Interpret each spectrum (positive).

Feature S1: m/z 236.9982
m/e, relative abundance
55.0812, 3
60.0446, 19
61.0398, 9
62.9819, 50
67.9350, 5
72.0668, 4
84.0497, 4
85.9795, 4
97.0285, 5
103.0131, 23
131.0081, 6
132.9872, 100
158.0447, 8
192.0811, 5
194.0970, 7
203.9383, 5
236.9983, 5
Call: Reads as inorganic or metal-containing ion. tR 23.5 min.

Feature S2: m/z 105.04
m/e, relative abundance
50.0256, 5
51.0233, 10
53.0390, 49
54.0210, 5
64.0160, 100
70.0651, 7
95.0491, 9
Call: Not annotated. tR 23.5 min.

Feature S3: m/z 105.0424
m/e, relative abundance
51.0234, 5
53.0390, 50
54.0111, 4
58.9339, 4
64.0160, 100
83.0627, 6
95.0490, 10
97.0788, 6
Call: Fragments with one fitting formula: 53.0390 C4H5+, 51.0234 C4H3+. tR 24.1 min.

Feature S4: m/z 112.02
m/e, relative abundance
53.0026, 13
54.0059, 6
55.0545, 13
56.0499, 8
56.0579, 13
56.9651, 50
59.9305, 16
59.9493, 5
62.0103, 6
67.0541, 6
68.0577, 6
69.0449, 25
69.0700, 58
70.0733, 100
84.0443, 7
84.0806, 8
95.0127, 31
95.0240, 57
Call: No annotation. tR 23.7 min.

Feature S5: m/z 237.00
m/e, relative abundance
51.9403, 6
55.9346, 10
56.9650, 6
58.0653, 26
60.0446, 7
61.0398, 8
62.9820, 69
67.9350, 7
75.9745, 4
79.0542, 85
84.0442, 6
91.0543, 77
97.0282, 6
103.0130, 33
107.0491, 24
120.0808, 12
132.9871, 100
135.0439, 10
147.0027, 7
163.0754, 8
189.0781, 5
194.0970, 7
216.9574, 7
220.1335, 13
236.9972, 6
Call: Fragments with one fitting formula: 97.0282 C5H5O2+. tR 24.3 min.

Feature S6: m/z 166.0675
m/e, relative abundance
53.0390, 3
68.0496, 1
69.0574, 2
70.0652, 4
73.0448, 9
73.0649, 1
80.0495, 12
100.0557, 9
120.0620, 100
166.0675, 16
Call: Fragments with one fitting formula: 80.0495 C5H6N+. tR 23.4 min.

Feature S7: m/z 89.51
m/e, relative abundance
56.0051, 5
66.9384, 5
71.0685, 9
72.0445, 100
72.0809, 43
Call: Unknown. tR 23.4 min.

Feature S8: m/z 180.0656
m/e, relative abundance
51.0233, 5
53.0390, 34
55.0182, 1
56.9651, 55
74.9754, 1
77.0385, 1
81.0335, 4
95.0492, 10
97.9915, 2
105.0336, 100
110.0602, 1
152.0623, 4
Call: Fragments with one fitting formula: 95.0492 C6H7O+, 53.0390 C4H5+, 51.0233 C4H3+. tR 24.1 min.

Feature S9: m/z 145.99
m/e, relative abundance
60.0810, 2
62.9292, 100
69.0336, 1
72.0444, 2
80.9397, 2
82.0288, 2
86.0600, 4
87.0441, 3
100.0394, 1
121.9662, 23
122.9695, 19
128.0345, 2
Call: Reads as inorganic or metal-containing ion. tR 23.8 min.

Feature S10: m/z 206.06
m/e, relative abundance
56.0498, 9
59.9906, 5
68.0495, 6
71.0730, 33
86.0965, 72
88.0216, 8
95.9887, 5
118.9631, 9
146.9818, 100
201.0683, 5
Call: Fragments with one fitting formula: 86.0965 C5H12N+, 68.0495 C4H6N+, 56.0498 C3H6N+. tR 24.2 min.

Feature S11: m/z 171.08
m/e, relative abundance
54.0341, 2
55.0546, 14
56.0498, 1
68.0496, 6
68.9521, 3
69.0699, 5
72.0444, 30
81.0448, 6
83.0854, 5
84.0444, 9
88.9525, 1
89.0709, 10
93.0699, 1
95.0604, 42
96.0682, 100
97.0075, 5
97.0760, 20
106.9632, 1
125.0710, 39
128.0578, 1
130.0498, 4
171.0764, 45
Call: Fragments with one fitting formula: 69.0699 C5H9+, 55.0546 C4H7+. tR 23.6 min.

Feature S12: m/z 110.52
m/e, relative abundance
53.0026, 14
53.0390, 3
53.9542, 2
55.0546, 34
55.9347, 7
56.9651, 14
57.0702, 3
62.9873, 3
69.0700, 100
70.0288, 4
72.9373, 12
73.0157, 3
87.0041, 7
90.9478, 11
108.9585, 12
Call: No annotation. tR 23.7 min.

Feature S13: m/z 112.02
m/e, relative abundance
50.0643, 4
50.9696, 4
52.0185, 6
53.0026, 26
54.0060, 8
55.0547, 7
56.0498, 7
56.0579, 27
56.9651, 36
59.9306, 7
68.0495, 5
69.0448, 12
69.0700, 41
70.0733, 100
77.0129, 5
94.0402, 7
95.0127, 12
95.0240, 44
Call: Fragments with one fitting formula: 52.0185 C3H2N+. tR 24.1 min.

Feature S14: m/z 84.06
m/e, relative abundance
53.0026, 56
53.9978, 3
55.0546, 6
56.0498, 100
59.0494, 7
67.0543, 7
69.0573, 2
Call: No confident match or formula. tR 24.1 min.

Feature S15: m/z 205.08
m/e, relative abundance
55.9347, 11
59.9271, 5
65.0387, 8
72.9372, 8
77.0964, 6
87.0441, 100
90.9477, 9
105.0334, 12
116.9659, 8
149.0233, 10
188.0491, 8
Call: Fragments with one fitting formula: 87.0441 C4H7O2+, 65.0387 C5H5+. tR 23.4 min.

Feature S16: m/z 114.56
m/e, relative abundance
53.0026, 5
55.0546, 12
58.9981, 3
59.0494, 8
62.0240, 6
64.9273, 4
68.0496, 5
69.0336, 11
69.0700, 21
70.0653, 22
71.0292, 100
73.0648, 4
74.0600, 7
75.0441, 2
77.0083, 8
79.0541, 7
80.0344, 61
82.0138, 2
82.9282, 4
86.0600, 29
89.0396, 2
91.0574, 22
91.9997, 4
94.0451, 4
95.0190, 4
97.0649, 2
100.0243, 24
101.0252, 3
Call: Not annotated. tR 23.7 min.

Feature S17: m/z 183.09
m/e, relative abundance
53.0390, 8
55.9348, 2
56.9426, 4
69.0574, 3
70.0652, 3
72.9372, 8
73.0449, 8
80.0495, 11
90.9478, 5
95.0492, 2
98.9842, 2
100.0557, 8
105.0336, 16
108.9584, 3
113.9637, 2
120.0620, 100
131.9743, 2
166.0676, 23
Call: Fragments with one fitting formula: 80.0495 C5H6N+, 53.0390 C4H5+. tR 23.6 min.

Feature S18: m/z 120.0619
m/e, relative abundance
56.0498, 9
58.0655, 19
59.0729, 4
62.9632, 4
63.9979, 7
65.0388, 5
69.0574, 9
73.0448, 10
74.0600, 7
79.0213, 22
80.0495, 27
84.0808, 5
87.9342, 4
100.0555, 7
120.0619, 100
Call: No annotation. tR 23.3 min.

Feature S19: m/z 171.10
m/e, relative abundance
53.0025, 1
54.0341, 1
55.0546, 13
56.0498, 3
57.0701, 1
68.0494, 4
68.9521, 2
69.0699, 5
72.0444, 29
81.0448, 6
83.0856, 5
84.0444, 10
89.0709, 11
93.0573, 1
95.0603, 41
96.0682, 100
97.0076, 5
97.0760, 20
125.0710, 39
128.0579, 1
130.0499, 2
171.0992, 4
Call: Fragments with one fitting formula: 125.0710 C6H9N2O+, 97.0760 C5H9N2+, 95.0603 C5H7N2+, 55.0546 C4H7+. tR 23.5 min.

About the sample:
Acquired on: Q Exactive
This injection: material: metabolite standard mixture 2 (amino acids, organic acids, sugars, lactones, carnitine, choline); run type: standard; method: MS/MS fragmentation, positive mode
Study: Glasgow Polyomics Metabolite Standards (mainly amino acid, sugar, nucleotide, and TCA cycle metabolism) measured with pHILIC and HILIC gradients
